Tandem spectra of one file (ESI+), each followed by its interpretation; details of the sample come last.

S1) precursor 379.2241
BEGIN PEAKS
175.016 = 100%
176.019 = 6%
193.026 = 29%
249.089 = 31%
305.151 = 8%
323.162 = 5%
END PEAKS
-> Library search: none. Formula candidates: C18H36O6P+ (78% of fragment height); C23H32NaO3+ (74% of fragment height). If right, neutral C18H35O6P, [M+H]+. If C18H36O6P+: assigned ions: 323.162 C14H28O6P+, 305.151 C14H26O5P+, 249.089 C10H18O5P+, 193.026 C6H10O5P+, 175.016 C6H8O4P+. Retention time: 4.0 min.

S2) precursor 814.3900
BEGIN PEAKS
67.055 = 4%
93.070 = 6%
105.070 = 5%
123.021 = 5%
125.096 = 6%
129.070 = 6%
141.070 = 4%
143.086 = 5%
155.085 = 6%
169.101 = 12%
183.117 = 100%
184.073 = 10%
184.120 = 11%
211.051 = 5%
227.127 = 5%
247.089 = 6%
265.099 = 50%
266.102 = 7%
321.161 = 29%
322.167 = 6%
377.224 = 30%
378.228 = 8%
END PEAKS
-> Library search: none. No confident formula. Small ions: 169.101 C13H13+, 155.085 C12H11+, 143.086 C11H11+, 129.070 C10H9+, 93.070 C7H9+. Retention time: 4.0 min.

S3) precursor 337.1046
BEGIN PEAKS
55.055 = 3% "C4H7+"
81.070 = 22% "C6H9+"
83.086 = 2% "C6H11+"
93.070 = 2% "C7H9+"
98.984 = 16%
109.065 = 30% "C7H9O+"
110.068 = 2%
127.075 = 16% "C7H11O2+"
225.053 = 41% "C12H10NaO3+"
226.056 = 3%
281.115 = 4% "C16H18NaO3+ (C2O2 lost)"
337.105 = 100% "C18H18NaO5+ (precursor)"
END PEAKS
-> Tentative composition C18H18NaO5+. (p = 0.51). Retention time: 4.0 min.

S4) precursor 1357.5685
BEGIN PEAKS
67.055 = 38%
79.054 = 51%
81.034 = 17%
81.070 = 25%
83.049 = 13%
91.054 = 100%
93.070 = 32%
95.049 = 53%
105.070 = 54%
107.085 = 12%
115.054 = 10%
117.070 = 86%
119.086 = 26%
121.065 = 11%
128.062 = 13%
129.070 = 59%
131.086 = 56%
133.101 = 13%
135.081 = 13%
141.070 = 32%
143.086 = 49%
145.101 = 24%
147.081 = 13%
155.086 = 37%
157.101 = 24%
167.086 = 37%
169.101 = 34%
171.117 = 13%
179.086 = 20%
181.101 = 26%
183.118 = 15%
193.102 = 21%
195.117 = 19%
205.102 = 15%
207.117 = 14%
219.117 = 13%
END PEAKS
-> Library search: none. No confident formula. Small ions: 171.117 C13H15+, 169.101 C13H13+, 157.101 C12H13+, 155.086 C12H11+, 145.101 C11H13+, 143.086 C11H11+, 141.070 C11H9+, 135.081 C9H11O+, 133.101 C10H13+, 131.086 C10H11+, 129.070 C10H9+, 119.086 C9H11+, 117.070 C9H9+, 115.054 C9H7+, 107.085 C8H11+, 105.070 C8H9+, 93.070 C7H9+, 91.054 C7H7+, 83.049 C5H7O+, 81.070 C6H9+, 81.034 C5H5O+, 79.054 C6H7+, 67.055 C5H7+. Retention time: 4.0 min.

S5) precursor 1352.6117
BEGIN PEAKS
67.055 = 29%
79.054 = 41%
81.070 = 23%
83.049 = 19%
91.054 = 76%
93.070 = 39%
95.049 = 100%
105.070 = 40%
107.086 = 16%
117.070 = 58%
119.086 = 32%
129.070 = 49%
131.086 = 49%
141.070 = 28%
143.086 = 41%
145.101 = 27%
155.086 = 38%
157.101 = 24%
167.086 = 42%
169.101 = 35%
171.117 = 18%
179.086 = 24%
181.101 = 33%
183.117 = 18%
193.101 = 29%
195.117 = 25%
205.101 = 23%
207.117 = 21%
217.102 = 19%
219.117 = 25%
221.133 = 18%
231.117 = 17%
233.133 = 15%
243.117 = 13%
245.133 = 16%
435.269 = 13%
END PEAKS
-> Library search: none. No confident formula. Small ions: 171.117 C13H15+, 169.101 C13H13+, 157.101 C12H13+, 155.086 C12H11+, 145.101 C11H13+, 143.086 C11H11+, 141.070 C11H9+, 131.086 C10H11+, 129.070 C10H9+, 119.086 C9H11+, 117.070 C9H9+, 107.086 C8H11+, 105.070 C8H9+, 93.070 C7H9+, 91.054 C7H7+, 83.049 C5H7O+, 81.070 C6H9+, 79.054 C6H7+, 67.055 C5H7+. Retention time: 4.0 min.

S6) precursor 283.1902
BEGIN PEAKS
57.070 = 15% "C4H9+"
67.055 = 6% "C5H7+"
71.086 = 9% "C5H11+"
81.070 = 11% "C6H9+"
83.086 = 7% "C6H11+"
86.060 = 29%
89.060 = 7%
93.070 = 8% "C7H9+"
95.086 = 22% "C7H11+"
98.060 = 16%
99.080 = 7% "C6H11O+"
107.085 = 9% "C8H11+"
109.065 = 6% "C7H9O+"
109.101 = 23% "C8H13+"
111.080 = 6% "C7H11O+"
121.101 = 7% "C9H13+"
123.080 = 7% "C8H11O+"
125.096 = 8% "C8H13O+"
127.112 = 10% "C8H15O+"
135.081 = 12% "C9H11O+"
135.117 = 7% "C10H15+"
137.096 = 9% "C9H13O+"
139.075 = 12% "C8H11O2+"
149.133 = 12% "C11H17+"
151.148 = 12% "C11H19+"
167.143 = 9% "C11H19O+"
168.138 = 60%
169.142 = 8%
191.143 = 7% "C13H19O+ (C3H8O3 lost)"
193.159 = 8% "C13H21O+ (C3H6O3 lost)"
195.138 = 100% "C12H19O2+ (C4H8O2 lost)"
196.141 = 15%
197.191 = 7% "C13H25O+ (C3H2O3 lost)"
242.284 = 16%
265.216 = 7%
283.190 = 11% "C16H27O4+ (precursor)"
END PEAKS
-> C16H27O4+; most likely C16H26O4 as [M+H]+. No structure assigned. (p = 0.89). Retention time: 4.0 min.

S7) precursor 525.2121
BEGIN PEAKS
59.050 = 29% "C3H7O+"
71.049 = 30% "C4H7O+"
81.070 = 31% "C6H9+"
89.060 = 23% "C4H9O2+"
93.070 = 32% "C7H9+"
95.049 = 22% "C6H7O+"
95.086 = 44% "C7H11+"
99.044 = 42% "C5H7O2+"
99.080 = 21% "C6H11O+"
107.086 = 51% "C8H11+"
109.065 = 23% "C7H9O+"
109.101 = 49% "C8H13+"
111.081 = 20% "C7H11O+"
119.086 = 25% "C9H11+"
121.101 = 29% "C9H13+"
123.080 = 20% "C8H11O+"
125.096 = 57% "C8H13O+"
127.075 = 25% "C7H11O2+"
127.112 = 46% "C8H15O+"
133.101 = 33% "C10H13+"
135.080 = 22% "C9H11O+"
137.096 = 21% "C9H13O+"
143.107 = 38% "C8H15O2+"
147.117 = 23% "C11H15+"
149.060 = 25% "C9H9O2+"
149.096 = 21% "C10H13O+"
151.112 = 21% "C10H15O+"
153.091 = 23% "C9H13O2+"
155.107 = 34% "C9H15O2+"
157.084 = 51% "C6H14NaO3+"
163.112 = 21% "C11H15O+"
165.127 = 27% "C11H17O+"
193.159 = 25% "C13H21O+"
261.109 = 43% "C13H18NaO4+"
305.099 = 37% "C14H18NaO6+"
525.212 = 100% "C27H34NaO9+ (precursor)"
END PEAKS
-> C27H34NaO9+; most likely C27H34O9 as [M+Na]+. No structure assigned. This scan alone may not settle the call. (p = 0.73). Retention time: 4.0 min.

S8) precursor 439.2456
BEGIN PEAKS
55.055 = 7% "C4H7+"
59.050 = 4% "C3H7O+"
89.060 = 5% "C4H9O2+"
93.070 = 5% "C7H9+"
95.086 = 4% "C7H11+"
149.060 = 4% "C9H9O2+"
152.995 = 14% "C3H6O5P+"
162.979 = 16% "C4H4O5P+"
180.990 = 100% "C4H6O6P+"
181.993 = 5%
199.001 = 5% "C4H8O7P+"
235.037 = 14% "C8H12O6P+"
237.052 = 10% "C8H14O6P+"
255.063 = 4% "C8H16O7P+"
311.125 = 5% "C12H24O7P+"
END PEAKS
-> C20H40O8P+; most likely C20H39O8P as [M+H]+. No structure assigned. (p = 0.77). Retention time: 4.0 min.
Possible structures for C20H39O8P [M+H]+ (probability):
- 12% CCCCOC(=O)C(CC(=O)OCCCCO)P(=O)(OCCCC)OCCCC (in silico)
- 3% CCCCOC(=O)C(CC(=O)OCC(O)CC)P(=O)(OCCCC)OCCCC (in silico)
- 85% other

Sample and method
Source: Homo sapiens
MS platform: Q Exactive
Time: day 0
Material: oral cavity swab
Method: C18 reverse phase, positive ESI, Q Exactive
Extract: ethanol-water (9:1)
